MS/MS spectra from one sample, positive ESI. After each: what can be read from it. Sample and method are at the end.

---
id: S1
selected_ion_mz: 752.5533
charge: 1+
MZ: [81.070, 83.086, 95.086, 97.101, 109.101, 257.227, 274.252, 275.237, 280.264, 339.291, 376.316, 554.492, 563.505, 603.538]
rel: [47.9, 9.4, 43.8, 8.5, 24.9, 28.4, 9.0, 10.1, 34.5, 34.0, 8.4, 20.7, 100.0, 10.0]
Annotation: By mass alone: 109.101 C8H13+, 97.101 C7H13+, 95.086 C7H11+, 83.086 C6H11+, 81.070 C6H9+. No formula scored well. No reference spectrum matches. RT 20.6 min.

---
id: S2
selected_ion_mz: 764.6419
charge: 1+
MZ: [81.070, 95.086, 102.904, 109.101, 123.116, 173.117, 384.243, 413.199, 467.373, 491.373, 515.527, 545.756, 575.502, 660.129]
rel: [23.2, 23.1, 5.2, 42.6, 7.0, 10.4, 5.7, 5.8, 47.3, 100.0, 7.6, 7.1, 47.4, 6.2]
assignment: ["C6H9+", "C7H11+", null, "C8H13+", "C9H15+", "C9H17O3+", null, null, "C28H51O5+", "C30H51O5+", null, null, "C37H67O4+ loss of C9H19NO3", null]
Annotation: Ion formula probably C46H86NO7+. RT 20.7 min.

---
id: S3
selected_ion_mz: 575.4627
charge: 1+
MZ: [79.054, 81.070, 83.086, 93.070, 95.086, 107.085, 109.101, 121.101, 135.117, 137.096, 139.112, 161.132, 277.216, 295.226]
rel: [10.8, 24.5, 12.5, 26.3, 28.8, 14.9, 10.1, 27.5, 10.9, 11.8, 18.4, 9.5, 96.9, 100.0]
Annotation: Candidate ion formulas, none certain: C31H63N2O7+ 0.65. The first would be C31H62N2O7 as [M+H]+. Assuming C31H63N2O7+: peaks explained: 295.226 C18H31O3+, 277.216 C18H29O2+, 161.132 C12H17+, 139.112 C9H15O+, 137.096 C9H13O+, 135.117 C10H15+, 121.101 C9H13+, 109.101 C8H13+, 107.085 C8H11+, 95.086 C7H11+, 93.070 C7H9+, 83.086 C6H11+, 81.070 C6H9+, 79.054 C6H7+. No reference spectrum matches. RT 20.8 min.

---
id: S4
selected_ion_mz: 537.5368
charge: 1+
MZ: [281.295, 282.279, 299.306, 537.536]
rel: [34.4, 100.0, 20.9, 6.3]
assignment: ["C18H37N2+", "C18H36NO+", "C18H39N2O+", "precursor"]
Annotation: Tentatively N-[2-(hexadecanoylamino)ethyl]hexadecanamide, CCCCCCCCCCCCCCCC(=O)NCCNC(=O)CCCCCCCCCCCCCCC or a related isomer (C34H68N2O2, [M+H]+). Class: Fatty Acyls. Estimated probability 0.58. RT 21.1 min.
Structure candidates for C34H68N2O2 [M+H]+, most likely first: N-[2-(hexadecanoylamino)ethyl]hexadecanamide, CCCCCCCCCCCCCCCC(=O)NCCNC(=O)CCCCCCCCCCCCCCC: 58%; 2-hexyl-N-[2-(2-hexyldecanoylamino)ethyl]decanamide, CCCCCCCCC(CCCCCC)C(=O)NCCNC(=O)C(CCCCCC)CCCCCCCC: 4%; none of these: 38%

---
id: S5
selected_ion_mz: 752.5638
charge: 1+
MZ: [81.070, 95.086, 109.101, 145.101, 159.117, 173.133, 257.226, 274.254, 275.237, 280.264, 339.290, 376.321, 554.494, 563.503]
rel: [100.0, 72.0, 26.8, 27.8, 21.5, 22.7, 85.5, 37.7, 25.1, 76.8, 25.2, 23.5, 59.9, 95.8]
assignment: ["C6H9+", "C7H11+", "C8H13+", "C11H13+", "C12H15+", "C13H17+", "C19H29+", "C19H32N+", "C19H31O+", "C18H34NO+", "C21H39O3+", "C24H42NO2+", "C37H64NO2+ loss of C6H14O7", "C36H67O4+ loss of C7H11NO5"]
Annotation: Likely the lipid HexCer 37:4;O3 (C43H77NO9, [M+H]+). Estimated probability 0.71. RT 20.6 min.

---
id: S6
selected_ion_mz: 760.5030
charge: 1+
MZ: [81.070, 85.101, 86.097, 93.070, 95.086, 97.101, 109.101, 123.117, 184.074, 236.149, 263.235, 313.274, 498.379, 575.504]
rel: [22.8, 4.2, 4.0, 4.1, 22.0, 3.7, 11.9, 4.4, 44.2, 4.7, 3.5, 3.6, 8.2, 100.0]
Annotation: By mass alone: 109.101 C8H13+, 95.086 C7H11+, 81.070 C6H9+. No formula scored well. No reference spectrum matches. RT 20.5 min.

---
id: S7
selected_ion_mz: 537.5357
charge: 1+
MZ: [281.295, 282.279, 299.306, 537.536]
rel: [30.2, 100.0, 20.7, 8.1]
assignment: ["C18H37N2+", "C18H36NO+", "C18H39N2O+", "precursor"]
Annotation: Tentatively N-[2-(hexadecanoylamino)ethyl]hexadecanamide, CCCCCCCCCCCCCCCC(=O)NCCNC(=O)CCCCCCCCCCCCCCC or a related isomer (C34H68N2O2, [M+H]+). Class: Fatty Acyls. Estimated probability 0.58. RT 20.8 min.
Structure candidates for C34H68N2O2 [M+H]+, most likely first: N-[2-(hexadecanoylamino)ethyl]hexadecanamide, CCCCCCCCCCCCCCCC(=O)NCCNC(=O)CCCCCCCCCCCCCCC: 58%; 2-hexyl-N-[2-(2-hexyldecanoylamino)ethyl]decanamide, CCCCCCCCC(CCCCCC)C(=O)NCCNC(=O)C(CCCCCC)CCCCCCCC: 4%; none of these: 38%

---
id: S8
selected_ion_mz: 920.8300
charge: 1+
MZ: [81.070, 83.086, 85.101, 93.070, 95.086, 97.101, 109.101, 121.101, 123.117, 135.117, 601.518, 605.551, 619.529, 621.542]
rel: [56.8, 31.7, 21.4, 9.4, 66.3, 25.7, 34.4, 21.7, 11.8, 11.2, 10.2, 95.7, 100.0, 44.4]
assignment: ["C6H9+", "C6H11+", "C6H13+", "C7H9+", "C7H11+", "C7H13+", "C8H13+", "C9H13+", "C9H15+", "C10H15+", null, "C39H73O4+", "C39H71O5+", null]
Annotation: Likely formula C57H106O7 ([M+NH4]+, ion C57H110NO7+). This scan alone may not settle the call. Estimated probability 0.74. RT 20.8 min.

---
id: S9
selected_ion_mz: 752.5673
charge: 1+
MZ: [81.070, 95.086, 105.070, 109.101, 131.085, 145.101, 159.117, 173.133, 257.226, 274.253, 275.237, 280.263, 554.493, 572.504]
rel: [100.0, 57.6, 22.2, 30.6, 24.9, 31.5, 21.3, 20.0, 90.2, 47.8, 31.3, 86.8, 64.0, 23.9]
assignment: ["C6H9+", "C7H11+", "C8H9+", "C8H13+", "C10H11+", "C11H13+", "C12H15+", "C13H17+", "C19H29+", "C19H32N+", "C19H31O+", "C18H34NO+", "C37H64NO2+ loss of C6H14O7", "C37H66NO3+ loss of C6H12O6"]
Annotation: Likely the lipid HexCer 37:4;O3 (C43H77NO9, [M+H]+). Estimated probability 0.73. RT 20.5 min.

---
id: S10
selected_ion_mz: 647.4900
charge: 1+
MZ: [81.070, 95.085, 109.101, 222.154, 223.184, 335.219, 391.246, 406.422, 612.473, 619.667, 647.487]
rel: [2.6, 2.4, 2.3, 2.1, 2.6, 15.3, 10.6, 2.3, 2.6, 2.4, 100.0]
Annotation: Ion formula probably C39H67O7+. Another ion of the same compound would help confirm this. RT 20.6 min.

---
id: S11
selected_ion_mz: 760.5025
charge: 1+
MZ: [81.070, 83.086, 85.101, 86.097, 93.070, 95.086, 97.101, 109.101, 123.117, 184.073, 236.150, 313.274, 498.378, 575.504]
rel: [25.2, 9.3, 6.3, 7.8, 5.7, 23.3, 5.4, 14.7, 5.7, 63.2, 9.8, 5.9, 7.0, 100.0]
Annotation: By mass alone: 123.117 C9H15+, 109.101 C8H13+, 97.101 C7H13+, 95.086 C7H11+, 93.070 C7H9+, 86.097 C5H12N+, 85.101 C6H13+, 83.086 C6H11+, 81.070 C6H9+. No formula scored well. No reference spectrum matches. RT 20.4 min.

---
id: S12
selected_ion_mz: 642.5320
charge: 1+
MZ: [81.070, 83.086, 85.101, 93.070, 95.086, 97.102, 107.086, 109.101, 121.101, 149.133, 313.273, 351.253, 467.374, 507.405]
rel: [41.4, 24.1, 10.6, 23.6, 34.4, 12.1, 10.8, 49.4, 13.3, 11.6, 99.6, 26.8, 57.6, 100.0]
assignment: ["C6H9+", "C6H11+", "C6H13+", "C7H9+", "C7H11+", "C7H13+", "C8H11+", "C8H13+", "C9H13+", "C11H17+", "C19H37O3+", "C21H35O4+", "C28H51O5+ loss of C9H21NO2", null]
Annotation: Ion formula probably C37H72NO7+. Estimated probability 0.69. RT 20.7 min.

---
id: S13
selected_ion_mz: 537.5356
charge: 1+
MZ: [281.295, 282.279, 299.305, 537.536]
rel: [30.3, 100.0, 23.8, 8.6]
assignment: ["C18H37N2+", "C18H36NO+", "C18H39N2O+", "precursor"]
Annotation: Tentatively N-[2-(hexadecanoylamino)ethyl]hexadecanamide, CCCCCCCCCCCCCCCC(=O)NCCNC(=O)CCCCCCCCCCCCCCC or a related isomer (C34H68N2O2, [M+H]+). Class: Fatty Acyls. Estimated probability 0.58. RT 20.7 min.
Structure candidates for C34H68N2O2 [M+H]+, most likely first: N-[2-(hexadecanoylamino)ethyl]hexadecanamide, CCCCCCCCCCCCCCCC(=O)NCCNC(=O)CCCCCCCCCCCCCCC: 58%; 2-hexyl-N-[2-(2-hexyldecanoylamino)ethyl]decanamide, CCCCCCCCC(CCCCCC)C(=O)NCCNC(=O)C(CCCCCC)CCCCCCCC: 4%; none of these: 38%

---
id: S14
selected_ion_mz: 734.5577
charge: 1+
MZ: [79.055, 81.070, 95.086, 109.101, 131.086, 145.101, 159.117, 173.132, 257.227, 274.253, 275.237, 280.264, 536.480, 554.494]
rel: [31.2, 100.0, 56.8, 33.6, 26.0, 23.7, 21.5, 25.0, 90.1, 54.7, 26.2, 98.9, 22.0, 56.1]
assignment: ["C6H7+", "C6H9+", "C7H11+", "C8H13+", "C10H11+", "C11H13+", "C12H15+", "C13H17+", "C19H29+", "C19H32N+", "C19H31O+", "C18H34NO+", null, "C37H64NO2+ loss of C6H12O6"]
Annotation: Likely the lipid HexCer 37:4;O3 (C43H77NO9, [M+H-H2O]+). Estimated probability 0.83. RT 20.4 min.

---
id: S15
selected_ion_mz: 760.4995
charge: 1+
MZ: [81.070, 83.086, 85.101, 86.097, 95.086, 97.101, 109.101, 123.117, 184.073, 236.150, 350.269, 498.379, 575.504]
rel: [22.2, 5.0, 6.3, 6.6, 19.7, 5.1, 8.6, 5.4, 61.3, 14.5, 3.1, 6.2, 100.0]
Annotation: By mass alone: 123.117 C9H15+, 109.101 C8H13+, 97.101 C7H13+, 95.086 C7H11+, 86.097 C5H12N+, 85.101 C6H13+, 83.086 C6H11+, 81.070 C6H9+. No formula scored well. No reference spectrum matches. RT 20.5 min.

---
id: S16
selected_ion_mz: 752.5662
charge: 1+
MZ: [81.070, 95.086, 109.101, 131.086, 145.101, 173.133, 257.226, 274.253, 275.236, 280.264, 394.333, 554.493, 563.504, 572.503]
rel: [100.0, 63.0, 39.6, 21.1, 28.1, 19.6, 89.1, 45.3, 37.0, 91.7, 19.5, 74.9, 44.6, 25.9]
assignment: ["C6H9+", "C7H11+", "C8H13+", "C10H11+", "C11H13+", "C13H17+", "C19H29+", "C19H32N+", null, "C18H34NO+", "C24H44NO3+", "C37H64NO2+ loss of C6H14O7", "C36H67O4+ loss of C7H11NO5", "C37H66NO3+ loss of C6H12O6"]
Annotation: Likely the lipid HexCer 37:4;O3 (C43H77NO9, [M+H]+). Estimated probability 0.72. RT 20.5 min.

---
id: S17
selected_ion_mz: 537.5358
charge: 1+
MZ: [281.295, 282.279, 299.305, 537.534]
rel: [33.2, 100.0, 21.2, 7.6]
assignment: ["C18H37N2+", "C18H36NO+", "C18H39N2O+", "precursor"]
Annotation: Tentatively N-[2-(hexadecanoylamino)ethyl]hexadecanamide, CCCCCCCCCCCCCCCC(=O)NCCNC(=O)CCCCCCCCCCCCCCC or a related isomer (C34H68N2O2, [M+H]+). Class: Fatty Acyls. Estimated probability 0.58. RT 21.0 min.
Structure candidates for C34H68N2O2 [M+H]+, most likely first: N-[2-(hexadecanoylamino)ethyl]hexadecanamide, CCCCCCCCCCCCCCCC(=O)NCCNC(=O)CCCCCCCCCCCCCCC: 58%; 2-hexyl-N-[2-(2-hexyldecanoylamino)ethyl]decanamide, CCCCCCCCC(CCCCCC)C(=O)NCCNC(=O)C(CCCCCC)CCCCCCCC: 4%; none of these: 38%

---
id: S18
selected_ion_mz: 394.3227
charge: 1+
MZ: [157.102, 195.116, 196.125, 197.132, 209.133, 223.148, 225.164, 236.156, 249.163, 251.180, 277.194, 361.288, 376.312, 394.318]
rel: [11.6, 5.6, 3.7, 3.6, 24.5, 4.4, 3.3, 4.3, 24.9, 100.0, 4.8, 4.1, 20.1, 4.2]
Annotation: Neutral losses: H2O to 376.312. By mass alone: 157.102 C12H13+. No formula scored well. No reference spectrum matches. RT 20.8 min.

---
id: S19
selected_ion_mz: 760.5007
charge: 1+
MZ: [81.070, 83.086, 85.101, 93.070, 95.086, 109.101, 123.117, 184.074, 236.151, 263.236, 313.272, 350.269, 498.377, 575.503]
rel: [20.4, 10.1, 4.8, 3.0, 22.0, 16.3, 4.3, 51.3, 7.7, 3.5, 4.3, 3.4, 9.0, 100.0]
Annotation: By mass alone: 109.101 C8H13+, 95.086 C7H11+, 83.086 C6H11+, 81.070 C6H9+. No formula scored well. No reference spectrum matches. RT 20.6 min.

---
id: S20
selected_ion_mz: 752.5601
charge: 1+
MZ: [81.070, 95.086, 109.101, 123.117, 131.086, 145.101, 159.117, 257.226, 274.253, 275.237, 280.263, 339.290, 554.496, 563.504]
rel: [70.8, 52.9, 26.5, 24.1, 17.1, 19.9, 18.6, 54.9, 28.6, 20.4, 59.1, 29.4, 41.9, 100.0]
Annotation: Candidate ion formulas, none certain: C43H79NO7P+ 0.73. The first would be C43H78NO7P as [M+H]+. Assuming C43H79NO7P+: fragment formulas: 563.504 C36H67O4+, 554.496 C37H64NO2+, 339.290 C21H39O3+, 280.263 C18H34NO+, 275.237 C19H31O+, 274.253 C19H32N+, 257.226 C19H29+, 159.117 C12H15+, 145.101 C11H13+, 131.086 C10H11+, 123.117 C9H15+, 109.101 C8H13+, 95.086 C7H11+, 81.070 C6H9+. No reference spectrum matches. RT 20.6 min.

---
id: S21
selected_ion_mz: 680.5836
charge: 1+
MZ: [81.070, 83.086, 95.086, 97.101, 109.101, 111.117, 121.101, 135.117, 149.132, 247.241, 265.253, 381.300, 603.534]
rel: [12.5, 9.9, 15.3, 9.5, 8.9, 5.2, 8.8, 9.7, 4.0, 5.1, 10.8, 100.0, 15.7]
assignment: ["C6H9+", "C6H11+", "C7H11+", "C7H13+", "C8H13+", "C8H15+", "C9H13+", "C10H15+", null, "C18H31+", "C18H33O+", "C23H41O4+", "C39H71O4+ loss of C2H7NO2"]
Annotation: Likely formula C41H74O6 ([M+NH4]+, ion C41H78NO6+). Class: Glycerolipids. Estimated probability 1.00. RT 21.0 min.

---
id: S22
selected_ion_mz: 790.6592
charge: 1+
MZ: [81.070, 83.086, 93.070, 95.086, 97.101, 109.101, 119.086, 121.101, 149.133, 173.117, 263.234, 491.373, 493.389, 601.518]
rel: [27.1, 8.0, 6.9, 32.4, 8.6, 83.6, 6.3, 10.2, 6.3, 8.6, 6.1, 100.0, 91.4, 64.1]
assignment: ["C6H9+", "C6H11+", "C7H9+", "C7H11+", "C7H13+", "C8H13+", "C9H11+", "C9H13+", "C11H17+", "C9H17O3+", null, "C30H51O5+", "C30H53O5+", "C39H69O4+ loss of C9H19NO3"]
Annotation: Likely formula C48H84O7 ([M+NH4]+, ion C48H88NO7+). Class: Glycerolipids. Estimated probability 0.92. RT 20.6 min.

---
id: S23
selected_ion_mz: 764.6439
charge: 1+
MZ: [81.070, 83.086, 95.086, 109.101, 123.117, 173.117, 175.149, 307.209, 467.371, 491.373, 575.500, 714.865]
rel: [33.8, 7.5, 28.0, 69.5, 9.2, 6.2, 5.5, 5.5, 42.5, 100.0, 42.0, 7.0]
assignment: ["C6H9+", "C6H11+", "C7H11+", "C8H13+", "C9H15+", "C9H17O3+", "C13H19+", null, "C28H51O5+", "C30H51O5+", null, null]
Annotation: Ion formula probably C46H86NO7+. RT 20.6 min.

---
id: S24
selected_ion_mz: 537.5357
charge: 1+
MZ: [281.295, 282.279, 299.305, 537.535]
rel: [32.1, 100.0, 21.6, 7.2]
assignment: ["C18H37N2+", "C18H36NO+", "C18H39N2O+", "precursor"]
Annotation: Tentatively N-[2-(hexadecanoylamino)ethyl]hexadecanamide, CCCCCCCCCCCCCCCC(=O)NCCNC(=O)CCCCCCCCCCCCCCC or a related isomer (C34H68N2O2, [M+H]+). Class: Fatty Acyls. Estimated probability 0.58. RT 20.6 min.
Structure candidates for C34H68N2O2 [M+H]+, most likely first: N-[2-(hexadecanoylamino)ethyl]hexadecanamide, CCCCCCCCCCCCCCCC(=O)NCCNC(=O)CCCCCCCCCCCCCCC: 58%; 2-hexyl-N-[2-(2-hexyldecanoylamino)ethyl]decanamide, CCCCCCCCC(CCCCCC)C(=O)NCCNC(=O)C(CCCCCC)CCCCCCCC: 4%; none of these: 38%

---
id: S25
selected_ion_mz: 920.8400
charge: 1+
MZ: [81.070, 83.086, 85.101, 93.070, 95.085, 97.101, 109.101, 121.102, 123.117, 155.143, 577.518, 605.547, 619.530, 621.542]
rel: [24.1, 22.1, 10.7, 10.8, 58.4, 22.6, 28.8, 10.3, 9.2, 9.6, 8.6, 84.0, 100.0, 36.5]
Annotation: By mass alone: 155.143 C10H19O+, 123.117 C9H15+, 121.102 C9H13+, 109.101 C8H13+, 97.101 C7H13+, 95.085 C7H11+, 93.070 C7H9+, 85.101 C6H13+, 83.086 C6H11+, 81.070 C6H9+. No formula scored well. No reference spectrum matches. RT 20.7 min.

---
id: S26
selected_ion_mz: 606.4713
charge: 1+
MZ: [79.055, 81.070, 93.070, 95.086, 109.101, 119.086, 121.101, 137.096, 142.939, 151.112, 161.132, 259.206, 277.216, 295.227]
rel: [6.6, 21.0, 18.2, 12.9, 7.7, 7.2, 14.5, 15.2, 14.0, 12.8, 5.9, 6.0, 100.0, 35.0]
assignment: ["C6H7+", "C6H9+", "C7H9+", "C7H11+", "C8H13+", "C9H11+", "C9H13+", "C9H13O+", null, "C10H15O+", "C12H17+", "C18H27O+", "C18H29O2+", "C18H31O3+"]
Annotation: Ion formula probably C36H64NO6+. Another ion of the same compound would help confirm this. Estimated probability 0.61. RT 20.7 min.

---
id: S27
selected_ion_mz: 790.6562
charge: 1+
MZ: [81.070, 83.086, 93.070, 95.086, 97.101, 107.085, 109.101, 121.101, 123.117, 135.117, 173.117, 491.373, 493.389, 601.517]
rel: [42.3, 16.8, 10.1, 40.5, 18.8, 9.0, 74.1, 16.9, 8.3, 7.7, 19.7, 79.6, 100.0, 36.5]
assignment: ["C6H9+", "C6H11+", "C7H9+", "C7H11+", "C7H13+", "C8H11+", "C8H13+", "C9H13+", "C9H15+", "C10H15+", "C9H17O3+", "C30H51O5+", "C30H53O5+", "C39H69O4+ loss of C9H19NO3"]
Annotation: Likely formula C48H84O7 ([M+NH4]+, ion C48H88NO7+). Class: Glycerolipids. Estimated probability 0.92. RT 20.7 min.

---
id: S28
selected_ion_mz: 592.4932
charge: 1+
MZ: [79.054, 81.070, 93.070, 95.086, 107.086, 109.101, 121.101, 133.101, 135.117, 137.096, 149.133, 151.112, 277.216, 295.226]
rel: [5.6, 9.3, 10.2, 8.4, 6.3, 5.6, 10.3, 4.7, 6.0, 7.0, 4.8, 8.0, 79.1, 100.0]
assignment: ["C6H7+", "C6H9+", "C7H9+", "C7H11+", "C8H11+", "C8H13+", "C9H13+", "C10H13+", "C10H15+", "C9H13O+", "C11H17+", "C10H15O+", "C18H29O2+", "C18H31O3+"]
Annotation: Likely formula C36H62O5 ([M+NH4]+, ion C36H66NO5+). Estimated probability 0.85. RT 20.8 min.

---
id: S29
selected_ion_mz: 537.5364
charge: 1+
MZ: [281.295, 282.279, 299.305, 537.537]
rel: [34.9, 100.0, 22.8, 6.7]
assignment: ["C18H37N2+", "C18H36NO+", "C18H39N2O+", "precursor"]
Annotation: Tentatively N-[2-(hexadecanoylamino)ethyl]hexadecanamide, CCCCCCCCCCCCCCCC(=O)NCCNC(=O)CCCCCCCCCCCCCCC or a related isomer (C34H68N2O2, [M+H]+). Class: Fatty Acyls. Estimated probability 0.58. RT 20.5 min.
Structure candidates for C34H68N2O2 [M+H]+, most likely first: N-[2-(hexadecanoylamino)ethyl]hexadecanamide, CCCCCCCCCCCCCCCC(=O)NCCNC(=O)CCCCCCCCCCCCCCC: 58%; 2-hexyl-N-[2-(2-hexyldecanoylamino)ethyl]decanamide, CCCCCCCCC(CCCCCC)C(=O)NCCNC(=O)C(CCCCCC)CCCCCCCC: 4%; none of these: 38%

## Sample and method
Organism or sample type: Fusarium culmorum
MS platform: Q-Exactive
Preparation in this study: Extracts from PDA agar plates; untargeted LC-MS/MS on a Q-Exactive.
Treatment: monoculture
Medium: PDA agar
Data set: Fusarium - Serratia Interaction
